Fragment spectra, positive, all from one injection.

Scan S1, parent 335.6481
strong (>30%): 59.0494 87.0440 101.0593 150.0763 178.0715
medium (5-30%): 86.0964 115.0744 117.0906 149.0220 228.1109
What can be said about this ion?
By mass alone: 117.0906 C6H13O2+, 115.0744 C6H11O2+, 101.0593 C5H9O2+, 87.0440 C4H7O2+, 86.0964 C5H12N+, 59.0494 C3H7O+. Often a marker: 86.0964 (leucine or isoleucine immonium); isomers are possible. No formula scored well. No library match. Eluted at 555 s.

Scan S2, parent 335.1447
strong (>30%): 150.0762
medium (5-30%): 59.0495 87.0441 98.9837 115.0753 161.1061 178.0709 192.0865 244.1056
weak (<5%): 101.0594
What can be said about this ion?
By mass alone: 161.1061 C10H13N2+, 115.0753 C6H11O2+, 87.0441 C4H7O2+, 59.0495 C3H7O+. No formula scored well. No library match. Eluted at 559 s.

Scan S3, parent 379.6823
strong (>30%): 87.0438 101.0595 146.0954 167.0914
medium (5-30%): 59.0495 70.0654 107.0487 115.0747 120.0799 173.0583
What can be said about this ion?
By mass alone: 146.0954 C10H12N+, 120.0799 C8H10N+, 115.0747 C6H11O2+, 107.0487 C7H7O+, 101.0595 C5H9O2+, 87.0438 C4H7O2+, 70.0654 C4H8N+. Often a marker: 120.0799 (phenylalanine immonium), 70.0654 (proline immonium); isomers are possible. No formula scored well. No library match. Eluted at 569 s.

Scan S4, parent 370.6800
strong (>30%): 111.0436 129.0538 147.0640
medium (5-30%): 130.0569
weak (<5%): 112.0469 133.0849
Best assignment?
By mass alone: 129.0538 C6H9O3+, 111.0436 C6H7O2+. No formula scored well. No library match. Eluted at 569 s.

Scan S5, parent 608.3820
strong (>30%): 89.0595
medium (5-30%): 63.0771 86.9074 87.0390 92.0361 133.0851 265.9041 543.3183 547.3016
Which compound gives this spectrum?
By mass alone: 133.0851 C6H13O3+, 89.0595 C4H9O2+. Often a marker: 133.0851 (polyethylene glycol unit), 89.0595 (polyethylene glycol unit); isomers are possible. No formula scored well. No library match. Eluted at 571 s.

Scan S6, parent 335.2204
strong (>30%): 59.0495 [C3H7O+] 87.0439 [C4H7O2+] 89.0594 133.0848
medium (5-30%): 80.0546 98.9840 101.0596 [C5H9O2+] 149.0223 [C8H5O3+ loss of C12H26O] 150.0765 181.0850 [C10H13O3+ loss of C10H18O]
Best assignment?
Ion formula probably C20H31O4+. (p = 0.79). Eluted at 577 s.
Ranked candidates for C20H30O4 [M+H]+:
18% Prostaglandin J2, CCCCCC(O)C=CC1C(=O)C=CC1CC=CCCCC(=O)O
82% something else

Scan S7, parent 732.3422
strong (>30%): 70.0653 [C4H8N+]
medium (5-30%): 112.0863 [C5H10N3+] 120.0800 [C8H10N+] 126.0545 [C6H8NO2+] 140.0808 [C6H10N3O+] 166.0960 [C8H12N3O+] 168.0747 173.0585 [C11H9O2+] 194.0907 [C9H12N3O2+] 259.1051 [C12H13N5O2+•]
Annotation?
[M+H]+ of C36H45N9O8; a weak lead is cyclotheonamide A, N=C(N)NCCCC1NC(=O)C2CCCN2C(=O)C(NC=O)CNC(=O)C=CC(Cc2ccc(O)cc2)NC(=O)C(Cc2ccccc2)NC(=O)C1=O or something close to it. (p = 0.51). Eluted at 579 s.
Ranked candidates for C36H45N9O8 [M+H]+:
42% cyclotheonamide A, N=C(N)NCCCC1NC(=O)C2CCCN2C(=O)C(NC=O)CNC(=O)C=CC(Cc2ccc(O)cc2)NC(=O)C(Cc2ccccc2)NC(=O)C1=O
5% N=C(N)N1CCCC2NC(=O)C3CCCN3C(=O)C(NC=O)CNC(=O)C=CC(Cc3ccc(O)cc3)NC(=O)C(Cc3ccccc3)NC(=O)C21O
3% NC1=NC(=O)C2(O)C(NC(=O)C3CCCN3C(=O)C(CNC(=O)CC3NC(Cc4ccccc4)C(=O)NC3Cc3ccc(O)cc3)NC=O)CCCN12
3% NC1=NC(=O)C2(O)C(NC(=O)C3CCCN3C(=O)C(CNC(=O)C=CC(Cc3ccc(O)cc3)NC(=O)C(N)Cc3ccccc3)NC=O)CCCN12
47% something else

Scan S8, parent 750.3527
strong (>30%): 70.0653 [C4H8N+]
medium (5-30%): 112.0863 [C5H10N3+] 120.0800 [C8H10N+] 140.0807 [C6H10N3O+] 166.0961 [C8H12N3O+] 173.0583 [C11H9O2+] 190.0846 [C11H12NO2+] 194.0908 [C9H12N3O2+] 259.1052 [C12H13N5O2+•] 304.1265
Annotation?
Ion formula probably C36H48N9O9+. (p = 0.81). Eluted at 580 s.

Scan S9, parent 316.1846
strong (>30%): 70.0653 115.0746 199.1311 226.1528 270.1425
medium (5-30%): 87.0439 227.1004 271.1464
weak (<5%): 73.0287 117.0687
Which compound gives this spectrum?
Tentative formulas, best first: C14H26N3O5+ 0.70. The first would be C14H25N3O5 as [M+H]+. If C14H26N3O5+: peaks explained: 270.1425 C12H20N3O4+, 199.1311 C11H19O3+, 117.0687 C9H9+, 115.0746 C6H11O2+, 87.0439 C4H7O2+, 73.0287 C3H5O2+, 70.0653 C4H8N+. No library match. Eluted at 580 s.

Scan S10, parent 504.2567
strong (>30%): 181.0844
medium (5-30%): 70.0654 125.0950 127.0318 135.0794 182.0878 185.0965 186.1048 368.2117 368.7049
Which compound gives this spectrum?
By mass alone: 135.0794 C9H11O+, 70.0654 C4H8N+. Often a marker: 70.0654 (proline immonium); isomers are possible. No formula scored well. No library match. Eluted at 580 s.

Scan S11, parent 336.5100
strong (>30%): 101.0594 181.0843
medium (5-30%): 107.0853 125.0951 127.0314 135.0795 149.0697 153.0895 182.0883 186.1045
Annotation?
By mass alone: 135.0795 C9H11O+, 125.0951 C8H13O+, 107.0853 C8H11+, 101.0594 C5H9O2+. No formula scored well. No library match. Eluted at 580 s.

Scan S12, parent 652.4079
strong (>30%): 70.0654 89.0596 [C4H9O2+] 133.0847 [C6H13O3+]
medium (5-30%): 87.0439 [C4H7O2+] 95.9588 107.9661 247.2095 290.2270 551.8021 633.2896
Annotation?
Ion formula probably C28H62NO15+. (p = 0.90). Eluted at 581 s.

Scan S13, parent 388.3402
strong (>30%): 71.0857 [C5H11+] 101.0594 [C5H9O2+] 111.0435 [C6H7O2+] 129.0538 [C6H9O3+] 147.0640 [C6H11O4+]
medium (5-30%): 57.0703 [C4H9+] 69.0701 [C5H9+] 70.0653 89.0596 149.0221
Best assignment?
C22H46NO4+; most likely C22H42O4 as [M+NH4]+. No structure assigned. (p = 0.72). Eluted at 581 s.
Ranked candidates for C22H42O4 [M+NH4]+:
22% Di(2-ethylhexyl) adipate, CCCCC(CC)COC(=O)CCCCC(=O)OCC(CC)CCCC
4% 6-hexadecan-7-yloxy-6-oxohexanoic acid, CCCCCCCCCC(CCCCCC)OC(=O)CCCCC(=O)O
4% dioctan-2-yl hexanedioate, CCCCCCC(C)OC(=O)CCCCC(=O)OC(C)CCCCCC
70% something else

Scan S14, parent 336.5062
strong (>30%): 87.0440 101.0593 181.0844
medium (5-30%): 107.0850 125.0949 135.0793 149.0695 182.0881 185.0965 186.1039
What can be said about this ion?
By mass alone: 107.0850 C8H11+, 101.0593 C5H9O2+, 87.0440 C4H7O2+. No formula scored well. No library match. Eluted at 581 s.

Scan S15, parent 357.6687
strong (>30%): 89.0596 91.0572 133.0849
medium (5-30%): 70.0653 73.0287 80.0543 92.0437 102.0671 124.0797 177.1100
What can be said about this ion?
By mass alone: 89.0596 C4H9O2+, 70.0653 C4H8N+. Often a marker: 89.0596 (polyethylene glycol unit); isomers are possible. No formula scored well. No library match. Eluted at 582 s.

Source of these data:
Species: Theonella swinhoei
MS platform: Q Exactive
Preparation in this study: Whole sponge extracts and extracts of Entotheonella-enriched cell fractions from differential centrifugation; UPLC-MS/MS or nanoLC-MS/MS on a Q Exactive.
Material: whole sponge extract
Strain: yellow chemotype
Study: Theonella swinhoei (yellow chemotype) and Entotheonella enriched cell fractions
